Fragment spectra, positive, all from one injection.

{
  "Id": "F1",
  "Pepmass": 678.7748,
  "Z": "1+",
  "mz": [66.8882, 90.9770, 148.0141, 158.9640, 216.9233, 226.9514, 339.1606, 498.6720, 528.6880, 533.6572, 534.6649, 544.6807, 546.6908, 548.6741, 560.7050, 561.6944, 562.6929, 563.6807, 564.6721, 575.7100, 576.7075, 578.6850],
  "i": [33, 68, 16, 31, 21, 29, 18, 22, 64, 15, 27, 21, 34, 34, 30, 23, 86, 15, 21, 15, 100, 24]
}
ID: Likely inorganic or metal-containing ion. Confidence 0.80. RT = 4746 s

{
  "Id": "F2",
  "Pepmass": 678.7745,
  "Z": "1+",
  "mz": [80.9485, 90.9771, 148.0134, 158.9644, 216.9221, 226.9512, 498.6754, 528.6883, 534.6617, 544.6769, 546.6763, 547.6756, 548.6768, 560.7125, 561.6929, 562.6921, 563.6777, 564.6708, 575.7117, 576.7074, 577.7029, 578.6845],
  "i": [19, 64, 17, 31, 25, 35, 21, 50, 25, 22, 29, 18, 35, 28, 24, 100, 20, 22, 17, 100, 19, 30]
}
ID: Likely inorganic or metal-containing ion. Confidence 0.80. RT = 4738 s

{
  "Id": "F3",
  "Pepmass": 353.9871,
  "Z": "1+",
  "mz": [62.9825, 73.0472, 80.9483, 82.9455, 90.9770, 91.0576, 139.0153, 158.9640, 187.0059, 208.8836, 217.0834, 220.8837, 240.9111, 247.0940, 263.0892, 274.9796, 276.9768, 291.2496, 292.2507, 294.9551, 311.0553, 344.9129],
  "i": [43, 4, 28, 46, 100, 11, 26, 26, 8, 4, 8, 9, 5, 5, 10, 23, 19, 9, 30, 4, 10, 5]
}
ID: Likely inorganic or metal-containing ion. Confidence 0.80. RT = 4751 s

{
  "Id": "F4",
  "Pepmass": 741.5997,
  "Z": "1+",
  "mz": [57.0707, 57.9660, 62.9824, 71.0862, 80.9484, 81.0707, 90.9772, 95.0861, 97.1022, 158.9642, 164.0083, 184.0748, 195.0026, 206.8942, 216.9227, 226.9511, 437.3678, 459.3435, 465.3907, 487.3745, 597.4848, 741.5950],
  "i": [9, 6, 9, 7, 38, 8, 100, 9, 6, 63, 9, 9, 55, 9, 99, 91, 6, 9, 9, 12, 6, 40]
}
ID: The ion is C45H82NaO6+. This scan alone may not settle the call. Some main peaks are unassigned, so the spectrum may be mixed. RT = 4744 s

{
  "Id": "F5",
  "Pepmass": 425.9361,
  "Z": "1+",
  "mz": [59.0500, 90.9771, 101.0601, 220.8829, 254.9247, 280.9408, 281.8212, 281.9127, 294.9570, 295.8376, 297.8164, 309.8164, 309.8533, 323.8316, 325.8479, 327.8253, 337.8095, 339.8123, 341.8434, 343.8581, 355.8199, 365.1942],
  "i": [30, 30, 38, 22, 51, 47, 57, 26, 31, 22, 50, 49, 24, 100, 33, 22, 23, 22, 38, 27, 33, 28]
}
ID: Likely inorganic or metal-containing ion. Confidence 0.80. RT = 4739 s

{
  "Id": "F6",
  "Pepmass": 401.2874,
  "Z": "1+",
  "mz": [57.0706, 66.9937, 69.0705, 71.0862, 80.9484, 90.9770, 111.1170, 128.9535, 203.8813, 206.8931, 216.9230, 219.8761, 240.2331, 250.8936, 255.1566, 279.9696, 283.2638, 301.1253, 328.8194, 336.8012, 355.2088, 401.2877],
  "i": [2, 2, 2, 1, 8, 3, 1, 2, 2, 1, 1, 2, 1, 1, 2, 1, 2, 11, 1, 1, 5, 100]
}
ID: Fragments with one fitting formula: 111.1170 C8H15+, 71.0862 C5H11+, 69.0705 C5H9+. Formula: undetermined. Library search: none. RT = 4753 s

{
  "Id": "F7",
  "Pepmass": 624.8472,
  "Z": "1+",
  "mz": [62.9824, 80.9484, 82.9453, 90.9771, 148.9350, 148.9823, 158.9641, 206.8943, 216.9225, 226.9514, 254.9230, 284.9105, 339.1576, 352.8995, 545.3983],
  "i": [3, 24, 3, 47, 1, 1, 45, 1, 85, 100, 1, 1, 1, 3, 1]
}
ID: Likely inorganic or metal-containing ion. Confidence 0.80. RT = 4742 s

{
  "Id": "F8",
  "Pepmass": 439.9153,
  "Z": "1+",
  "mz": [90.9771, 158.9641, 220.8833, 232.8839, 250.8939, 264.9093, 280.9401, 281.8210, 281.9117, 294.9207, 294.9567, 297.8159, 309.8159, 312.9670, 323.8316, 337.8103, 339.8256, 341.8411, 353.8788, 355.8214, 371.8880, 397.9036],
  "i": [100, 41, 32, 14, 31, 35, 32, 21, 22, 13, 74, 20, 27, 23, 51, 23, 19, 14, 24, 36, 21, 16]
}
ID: Likely inorganic or metal-containing ion. Confidence 0.80. RT = 4738 s

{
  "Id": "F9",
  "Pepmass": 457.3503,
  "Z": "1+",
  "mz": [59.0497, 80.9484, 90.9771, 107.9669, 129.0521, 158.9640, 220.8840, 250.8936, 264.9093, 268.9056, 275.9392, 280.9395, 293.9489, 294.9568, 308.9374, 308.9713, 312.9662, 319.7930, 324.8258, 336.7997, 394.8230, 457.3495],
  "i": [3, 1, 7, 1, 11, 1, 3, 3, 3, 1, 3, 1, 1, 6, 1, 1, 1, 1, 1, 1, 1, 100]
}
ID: Fragments with one fitting formula: 59.0497 C3H7O+. Formula: undetermined. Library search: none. RT = 4749 s

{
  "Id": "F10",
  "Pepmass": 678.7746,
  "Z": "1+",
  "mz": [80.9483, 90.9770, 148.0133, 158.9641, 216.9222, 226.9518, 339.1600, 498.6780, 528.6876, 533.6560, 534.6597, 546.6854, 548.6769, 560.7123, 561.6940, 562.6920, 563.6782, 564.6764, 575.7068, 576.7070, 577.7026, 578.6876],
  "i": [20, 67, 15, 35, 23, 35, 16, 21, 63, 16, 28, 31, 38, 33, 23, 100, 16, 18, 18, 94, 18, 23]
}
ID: Likely inorganic or metal-containing ion. Confidence 0.80. RT = 4754 s

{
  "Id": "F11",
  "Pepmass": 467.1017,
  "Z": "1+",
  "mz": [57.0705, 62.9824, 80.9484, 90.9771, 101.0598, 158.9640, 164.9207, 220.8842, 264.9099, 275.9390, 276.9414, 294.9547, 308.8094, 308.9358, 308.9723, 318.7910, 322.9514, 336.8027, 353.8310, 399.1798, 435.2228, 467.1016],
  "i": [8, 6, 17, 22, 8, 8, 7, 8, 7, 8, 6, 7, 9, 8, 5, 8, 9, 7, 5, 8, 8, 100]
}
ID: Likely inorganic or metal-containing ion. Confidence 0.80. RT = 4741 s

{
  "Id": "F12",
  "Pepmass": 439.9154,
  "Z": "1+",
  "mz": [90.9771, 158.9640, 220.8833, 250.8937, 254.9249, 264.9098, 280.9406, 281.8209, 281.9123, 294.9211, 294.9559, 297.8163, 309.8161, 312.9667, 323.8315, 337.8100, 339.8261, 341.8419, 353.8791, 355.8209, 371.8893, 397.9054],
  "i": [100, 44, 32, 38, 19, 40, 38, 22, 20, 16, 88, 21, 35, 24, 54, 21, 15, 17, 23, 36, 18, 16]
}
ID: Likely inorganic or metal-containing ion. Confidence 0.80. RT = 4747 s

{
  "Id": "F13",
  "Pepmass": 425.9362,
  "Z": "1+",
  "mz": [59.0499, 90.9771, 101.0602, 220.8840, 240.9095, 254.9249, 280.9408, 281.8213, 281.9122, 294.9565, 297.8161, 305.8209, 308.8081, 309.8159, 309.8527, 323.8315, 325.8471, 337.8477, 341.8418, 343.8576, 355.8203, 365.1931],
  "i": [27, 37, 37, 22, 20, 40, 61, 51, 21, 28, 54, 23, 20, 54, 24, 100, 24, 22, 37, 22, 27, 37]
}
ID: Likely inorganic or metal-containing ion. Confidence 0.80. RT = 4745 s

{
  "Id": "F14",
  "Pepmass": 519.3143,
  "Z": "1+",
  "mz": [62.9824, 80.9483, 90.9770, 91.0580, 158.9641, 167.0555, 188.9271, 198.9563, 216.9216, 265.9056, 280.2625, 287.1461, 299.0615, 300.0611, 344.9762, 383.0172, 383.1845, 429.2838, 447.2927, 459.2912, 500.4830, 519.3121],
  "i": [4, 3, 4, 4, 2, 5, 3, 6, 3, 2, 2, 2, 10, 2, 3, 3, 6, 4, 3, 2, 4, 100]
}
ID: Formula: undetermined. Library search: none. RT = 4741 s

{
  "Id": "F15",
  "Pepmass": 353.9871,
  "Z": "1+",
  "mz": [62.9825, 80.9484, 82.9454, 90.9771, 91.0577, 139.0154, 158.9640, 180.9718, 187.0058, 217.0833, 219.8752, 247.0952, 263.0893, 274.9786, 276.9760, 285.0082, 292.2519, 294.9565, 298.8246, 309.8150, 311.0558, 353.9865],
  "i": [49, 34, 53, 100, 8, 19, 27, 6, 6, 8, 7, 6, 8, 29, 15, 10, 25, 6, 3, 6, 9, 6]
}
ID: Likely inorganic or metal-containing ion. Confidence 0.80. RT = 4742 s

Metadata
Species: Bathymodiolus gladius
MS platform: Q Exactive
Preparation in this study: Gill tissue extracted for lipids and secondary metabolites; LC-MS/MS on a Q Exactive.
Material: gill tissue
Title: Bathymodiolus comp
MassIVE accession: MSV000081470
